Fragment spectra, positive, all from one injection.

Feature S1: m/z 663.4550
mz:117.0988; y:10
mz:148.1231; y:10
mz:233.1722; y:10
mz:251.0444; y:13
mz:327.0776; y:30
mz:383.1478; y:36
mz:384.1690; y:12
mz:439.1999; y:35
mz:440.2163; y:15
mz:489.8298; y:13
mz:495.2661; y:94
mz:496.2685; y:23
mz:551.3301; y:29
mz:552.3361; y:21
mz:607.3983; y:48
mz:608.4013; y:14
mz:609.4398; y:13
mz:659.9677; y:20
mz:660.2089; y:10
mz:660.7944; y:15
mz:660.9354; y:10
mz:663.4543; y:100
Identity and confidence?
Likely formula C42H63O4P ([M+H]+, ion C42H64O4P+). tR 10.0 min.

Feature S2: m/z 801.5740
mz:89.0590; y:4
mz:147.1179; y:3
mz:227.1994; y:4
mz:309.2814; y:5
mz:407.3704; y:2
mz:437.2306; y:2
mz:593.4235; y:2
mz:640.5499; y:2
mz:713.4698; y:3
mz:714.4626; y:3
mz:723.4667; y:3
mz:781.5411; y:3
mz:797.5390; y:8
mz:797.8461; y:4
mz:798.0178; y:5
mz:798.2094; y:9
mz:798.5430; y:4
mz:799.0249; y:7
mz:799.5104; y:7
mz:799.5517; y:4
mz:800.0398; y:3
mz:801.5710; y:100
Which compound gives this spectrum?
Tentative composition C42H82NaO12+. This scan alone may not settle the call. tR 8.7 min.

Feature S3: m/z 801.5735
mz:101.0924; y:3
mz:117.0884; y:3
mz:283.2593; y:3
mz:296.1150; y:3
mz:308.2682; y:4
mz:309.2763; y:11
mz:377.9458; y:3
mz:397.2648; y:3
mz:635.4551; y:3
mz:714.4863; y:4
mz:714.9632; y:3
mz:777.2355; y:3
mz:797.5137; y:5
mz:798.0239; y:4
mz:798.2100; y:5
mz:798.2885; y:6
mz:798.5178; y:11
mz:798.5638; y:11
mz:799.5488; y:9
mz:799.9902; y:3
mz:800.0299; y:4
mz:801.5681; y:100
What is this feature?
Tentative composition C42H82NaO12+. This scan alone may not settle the call. tR 8.8 min.

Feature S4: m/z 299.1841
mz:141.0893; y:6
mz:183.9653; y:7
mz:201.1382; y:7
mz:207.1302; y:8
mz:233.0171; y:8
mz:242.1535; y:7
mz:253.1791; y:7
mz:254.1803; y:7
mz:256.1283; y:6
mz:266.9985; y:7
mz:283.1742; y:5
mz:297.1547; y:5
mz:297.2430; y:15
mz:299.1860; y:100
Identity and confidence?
Tentative composition C16H27O5+. This scan alone may not settle the call. tR 9.5 min.

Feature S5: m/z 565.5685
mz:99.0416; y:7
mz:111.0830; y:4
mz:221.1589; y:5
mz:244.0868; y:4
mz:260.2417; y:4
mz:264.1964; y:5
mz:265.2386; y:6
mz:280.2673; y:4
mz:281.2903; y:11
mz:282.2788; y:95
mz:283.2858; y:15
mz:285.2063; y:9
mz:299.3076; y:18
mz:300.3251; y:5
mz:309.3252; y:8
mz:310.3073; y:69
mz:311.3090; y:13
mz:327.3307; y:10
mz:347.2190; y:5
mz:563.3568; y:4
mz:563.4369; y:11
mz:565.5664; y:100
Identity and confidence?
Composition C36H73N2O2+; not identified further. This scan alone may not settle the call. tR 8.7 min.

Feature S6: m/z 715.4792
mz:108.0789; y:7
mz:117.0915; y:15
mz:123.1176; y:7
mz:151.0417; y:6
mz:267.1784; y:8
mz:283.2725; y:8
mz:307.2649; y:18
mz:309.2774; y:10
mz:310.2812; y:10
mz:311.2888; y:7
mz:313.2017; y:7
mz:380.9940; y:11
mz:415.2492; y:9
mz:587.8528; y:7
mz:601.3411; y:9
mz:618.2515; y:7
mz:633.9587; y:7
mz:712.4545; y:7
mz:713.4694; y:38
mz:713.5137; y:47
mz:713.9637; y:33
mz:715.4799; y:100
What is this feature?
Low-mass fragments fit 117.0915 C6H13O2+. tR 8.9 min.

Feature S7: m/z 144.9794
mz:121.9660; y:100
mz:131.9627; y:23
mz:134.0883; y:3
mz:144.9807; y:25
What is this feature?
Likely inorganic or metal-containing ion. This scan alone may not settle the call. tR 9.5 min.

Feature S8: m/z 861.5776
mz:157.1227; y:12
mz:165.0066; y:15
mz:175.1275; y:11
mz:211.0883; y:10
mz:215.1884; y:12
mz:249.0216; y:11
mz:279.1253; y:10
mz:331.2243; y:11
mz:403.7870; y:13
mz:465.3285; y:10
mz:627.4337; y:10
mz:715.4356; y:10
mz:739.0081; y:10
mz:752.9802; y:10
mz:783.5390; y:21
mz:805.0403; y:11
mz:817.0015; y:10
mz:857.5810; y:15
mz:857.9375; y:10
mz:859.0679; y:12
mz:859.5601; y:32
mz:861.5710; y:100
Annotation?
Low-mass fragments fit 157.1227 C9H17O2+. tR 9.9 min.

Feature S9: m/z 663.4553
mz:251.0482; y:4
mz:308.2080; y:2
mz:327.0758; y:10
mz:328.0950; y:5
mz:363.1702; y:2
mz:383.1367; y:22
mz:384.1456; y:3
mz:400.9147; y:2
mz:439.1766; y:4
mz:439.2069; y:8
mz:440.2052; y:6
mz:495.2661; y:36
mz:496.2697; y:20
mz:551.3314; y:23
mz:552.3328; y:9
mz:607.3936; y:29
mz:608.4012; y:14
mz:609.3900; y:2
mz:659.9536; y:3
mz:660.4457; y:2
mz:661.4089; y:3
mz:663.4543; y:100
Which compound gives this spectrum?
[M+H]+ of C42H63O4P; probably Tris(2,4-di-tert-butylphenyl)phosphate, CC(C)(C)c1ccc(OP(=O)(Oc2ccc(C(C)(C)C)cc2C(C)(C)C)Oc2ccc(C(C)(C)C)cc2C(C)(C)C)c(C(C)(C)C)c1 or a near isomer. tR 10.0 min.

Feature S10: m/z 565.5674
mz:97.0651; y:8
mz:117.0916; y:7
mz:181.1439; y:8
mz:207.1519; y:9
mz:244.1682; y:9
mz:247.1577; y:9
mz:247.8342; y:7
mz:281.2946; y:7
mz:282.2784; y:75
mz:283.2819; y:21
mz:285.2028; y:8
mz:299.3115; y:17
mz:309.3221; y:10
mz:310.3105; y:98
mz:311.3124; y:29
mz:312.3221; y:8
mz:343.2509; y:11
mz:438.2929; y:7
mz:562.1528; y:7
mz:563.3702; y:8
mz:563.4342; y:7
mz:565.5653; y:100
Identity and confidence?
Tentative composition C36H73N2O2+. tR 8.7 min.
Peaks:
- 565.5653: C36H73N2O2+ precursor
- 310.3105: C20H40NO+
- 282.2784: C18H36NO+
- 281.2946: C18H37N2+
- 117.0916: C6H13O2+
- 97.0651: C6H9O+
Possible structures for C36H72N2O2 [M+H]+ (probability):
- 31% N-[2-(hexadecanoylamino)ethyl]octadecanamide, CCCCCCCCCCCCCCCCCC(=O)NCCNC(=O)CCCCCCCCCCCCCCC
- 8% N-[4-(hexadecanoylamino)butyl]hexadecanamide, CCCCCCCCCCCCCCCC(=O)NCCCCNC(=O)CCCCCCCCCCCCCCC
- 61% none of these

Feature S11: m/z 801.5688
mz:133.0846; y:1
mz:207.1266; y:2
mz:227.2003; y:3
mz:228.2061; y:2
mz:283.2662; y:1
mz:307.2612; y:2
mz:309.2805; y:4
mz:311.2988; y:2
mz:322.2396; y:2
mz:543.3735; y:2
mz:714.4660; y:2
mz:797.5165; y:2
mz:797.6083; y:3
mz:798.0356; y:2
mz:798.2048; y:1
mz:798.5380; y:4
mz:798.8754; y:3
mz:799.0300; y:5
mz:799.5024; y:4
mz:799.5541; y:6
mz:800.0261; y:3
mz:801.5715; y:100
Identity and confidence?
Tentative composition C42H82NaO12+. This scan alone may not settle the call. tR 8.7 min.

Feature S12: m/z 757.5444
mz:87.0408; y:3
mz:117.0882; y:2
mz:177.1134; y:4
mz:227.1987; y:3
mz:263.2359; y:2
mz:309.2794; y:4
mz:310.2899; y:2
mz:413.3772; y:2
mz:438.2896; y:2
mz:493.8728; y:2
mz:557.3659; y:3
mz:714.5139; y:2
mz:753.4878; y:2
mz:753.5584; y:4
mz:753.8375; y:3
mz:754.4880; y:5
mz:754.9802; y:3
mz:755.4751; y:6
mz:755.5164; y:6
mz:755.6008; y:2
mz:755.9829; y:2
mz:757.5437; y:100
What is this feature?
Tentative composition C40H78NaO11+. This ion alone may not settle the call. tR 8.8 min.

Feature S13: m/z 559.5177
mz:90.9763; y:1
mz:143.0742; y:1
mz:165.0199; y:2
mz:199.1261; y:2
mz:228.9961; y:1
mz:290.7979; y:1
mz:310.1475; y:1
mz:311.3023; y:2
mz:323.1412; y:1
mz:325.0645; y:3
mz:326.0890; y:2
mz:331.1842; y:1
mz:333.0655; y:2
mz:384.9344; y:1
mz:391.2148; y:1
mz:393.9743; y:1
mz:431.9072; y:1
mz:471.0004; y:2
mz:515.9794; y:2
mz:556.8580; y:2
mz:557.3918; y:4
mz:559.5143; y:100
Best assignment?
Tentative composition C34H68N2NaO2+. This ion alone may not settle the call. tR 10.3 min.

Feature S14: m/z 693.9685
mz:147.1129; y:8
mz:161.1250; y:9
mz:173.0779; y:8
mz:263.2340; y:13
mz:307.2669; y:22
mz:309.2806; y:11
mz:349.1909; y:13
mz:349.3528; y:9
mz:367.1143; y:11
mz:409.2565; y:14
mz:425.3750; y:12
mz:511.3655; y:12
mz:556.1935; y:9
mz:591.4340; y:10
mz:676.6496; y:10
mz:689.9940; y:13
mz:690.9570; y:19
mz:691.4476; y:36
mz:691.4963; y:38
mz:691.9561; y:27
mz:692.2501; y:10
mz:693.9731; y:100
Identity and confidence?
Low-mass fragments fit 147.1129 C6H15N2O2+. tR 8.9 min.

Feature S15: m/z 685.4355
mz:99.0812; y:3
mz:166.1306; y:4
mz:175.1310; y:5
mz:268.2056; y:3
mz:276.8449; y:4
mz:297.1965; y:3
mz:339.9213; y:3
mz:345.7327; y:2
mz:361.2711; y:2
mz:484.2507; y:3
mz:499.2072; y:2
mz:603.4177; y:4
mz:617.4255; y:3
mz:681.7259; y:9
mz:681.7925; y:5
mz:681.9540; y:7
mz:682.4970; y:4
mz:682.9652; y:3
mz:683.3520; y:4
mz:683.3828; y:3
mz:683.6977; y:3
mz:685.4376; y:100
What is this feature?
Tentative composition C42H63NaO4P+. This ion alone may not settle the call. tR 10.0 min.

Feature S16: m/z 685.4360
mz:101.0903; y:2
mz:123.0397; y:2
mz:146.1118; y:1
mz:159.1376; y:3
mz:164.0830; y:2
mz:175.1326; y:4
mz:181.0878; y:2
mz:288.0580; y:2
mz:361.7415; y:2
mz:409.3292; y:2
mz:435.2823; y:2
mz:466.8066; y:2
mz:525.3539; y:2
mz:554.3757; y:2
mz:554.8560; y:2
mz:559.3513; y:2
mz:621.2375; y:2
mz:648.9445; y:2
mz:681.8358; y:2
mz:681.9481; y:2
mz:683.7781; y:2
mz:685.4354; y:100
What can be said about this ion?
Composition C42H63NaO4P+; not identified further. This ion alone may not settle the call. tR 10.0 min.

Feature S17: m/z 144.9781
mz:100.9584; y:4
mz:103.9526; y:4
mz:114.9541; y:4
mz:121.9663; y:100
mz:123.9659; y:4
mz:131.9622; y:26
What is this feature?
Likely inorganic or metal-containing ion. tR 9.5 min.

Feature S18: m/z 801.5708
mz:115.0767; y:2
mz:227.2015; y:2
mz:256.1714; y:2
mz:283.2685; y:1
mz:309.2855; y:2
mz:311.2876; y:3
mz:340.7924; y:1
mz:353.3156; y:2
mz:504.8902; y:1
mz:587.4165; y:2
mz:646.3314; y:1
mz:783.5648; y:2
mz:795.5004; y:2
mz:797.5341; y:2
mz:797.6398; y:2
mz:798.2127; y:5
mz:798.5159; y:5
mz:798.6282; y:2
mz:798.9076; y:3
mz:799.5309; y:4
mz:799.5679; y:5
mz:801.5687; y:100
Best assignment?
Tentative composition C42H82NaO12+. This scan alone may not settle the call. tR 8.7 min.

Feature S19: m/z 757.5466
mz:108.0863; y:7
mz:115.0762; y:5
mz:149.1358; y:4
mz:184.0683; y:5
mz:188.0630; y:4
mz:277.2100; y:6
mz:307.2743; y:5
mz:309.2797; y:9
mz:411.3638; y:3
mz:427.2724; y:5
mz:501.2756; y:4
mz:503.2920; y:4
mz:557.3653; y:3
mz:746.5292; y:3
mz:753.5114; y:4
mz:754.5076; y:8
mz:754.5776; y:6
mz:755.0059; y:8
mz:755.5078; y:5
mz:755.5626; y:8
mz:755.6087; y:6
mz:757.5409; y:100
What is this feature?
Tentative composition C40H78NaO11+. This ion alone may not settle the call. tR 8.8 min.

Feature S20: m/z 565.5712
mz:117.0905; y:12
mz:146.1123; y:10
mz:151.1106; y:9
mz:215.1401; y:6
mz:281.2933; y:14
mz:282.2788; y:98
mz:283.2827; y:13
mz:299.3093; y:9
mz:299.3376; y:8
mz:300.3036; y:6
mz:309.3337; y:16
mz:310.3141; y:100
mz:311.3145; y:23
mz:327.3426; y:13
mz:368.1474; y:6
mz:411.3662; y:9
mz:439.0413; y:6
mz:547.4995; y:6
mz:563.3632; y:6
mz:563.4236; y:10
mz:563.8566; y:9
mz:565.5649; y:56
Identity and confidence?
No annotation. tR 8.7 min.

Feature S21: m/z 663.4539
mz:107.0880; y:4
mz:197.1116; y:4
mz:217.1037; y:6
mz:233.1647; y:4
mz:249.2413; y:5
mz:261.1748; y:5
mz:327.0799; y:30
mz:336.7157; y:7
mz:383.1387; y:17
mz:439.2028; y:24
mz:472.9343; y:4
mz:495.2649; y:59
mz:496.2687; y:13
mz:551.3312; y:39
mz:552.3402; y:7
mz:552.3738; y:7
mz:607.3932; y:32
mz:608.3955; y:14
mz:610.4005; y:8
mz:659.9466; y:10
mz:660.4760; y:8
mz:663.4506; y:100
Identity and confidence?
Composition C42H64O4P+; not identified further. This scan alone may not settle the call. tR 10.0 min.

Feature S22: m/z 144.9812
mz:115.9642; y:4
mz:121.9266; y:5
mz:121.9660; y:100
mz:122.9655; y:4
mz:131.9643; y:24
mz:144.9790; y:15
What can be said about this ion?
Likely inorganic or metal-containing ion. tR 9.5 min.
